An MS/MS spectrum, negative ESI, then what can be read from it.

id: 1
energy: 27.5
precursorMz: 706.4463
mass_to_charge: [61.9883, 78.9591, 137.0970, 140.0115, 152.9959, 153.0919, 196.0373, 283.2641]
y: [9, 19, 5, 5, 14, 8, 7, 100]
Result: Ranked ion formulas (unconfirmed): C39H65NO8P- 0.60. If right, neutral C39H66NO8P, [M-H]-. Assuming C39H65NO8P-: assigned ions: 283.2641 C18H35O2-, 196.0373 C5H11NO5P-, 153.0919 C9H13O2-, 140.0115 C2H7NO4P-, 137.0970 C9H13O-, 78.9591 O3P-.
